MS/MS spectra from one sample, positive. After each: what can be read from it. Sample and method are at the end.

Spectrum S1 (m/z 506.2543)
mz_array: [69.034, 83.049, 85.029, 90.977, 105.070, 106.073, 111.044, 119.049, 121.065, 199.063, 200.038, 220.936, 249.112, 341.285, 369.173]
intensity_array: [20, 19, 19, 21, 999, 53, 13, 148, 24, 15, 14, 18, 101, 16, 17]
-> [M+NH4]+ of C30H32O6; a weak lead is Cc1ccc(C2OCC(C3OC(c4ccc(C)cc4)OC4COC(c5ccc(C)cc5)OC43)O2)cc1 or something close to it. Retention 446 s.
Possible structures for C30H32O6 [M+NH4]+ (probability): Cc1ccc(C2OCC(C3OC(c4ccc(C)cc4)OC4COC(c5ccc(C)cc5)OC43)O2)cc1, p=0.19 | something else, p=0.81
Annotated peaks: 105.070 = C8H9+ | 119.049 = C8H7O+ | 249.112 = C14H17O4+

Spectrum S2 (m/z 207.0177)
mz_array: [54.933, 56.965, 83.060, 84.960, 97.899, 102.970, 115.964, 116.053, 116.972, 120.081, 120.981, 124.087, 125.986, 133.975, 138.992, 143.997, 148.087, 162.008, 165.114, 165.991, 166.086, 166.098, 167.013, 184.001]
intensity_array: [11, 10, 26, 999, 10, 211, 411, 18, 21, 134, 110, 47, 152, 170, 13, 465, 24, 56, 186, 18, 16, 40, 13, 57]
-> Reads as inorganic or metal-containing ion. Retention 445 s.

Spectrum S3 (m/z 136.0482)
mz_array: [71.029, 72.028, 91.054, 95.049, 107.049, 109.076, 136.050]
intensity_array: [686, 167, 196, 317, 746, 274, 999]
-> Ion formula probably C4H7N3NaO+. This ion alone may not settle the call. Retention 446 s.
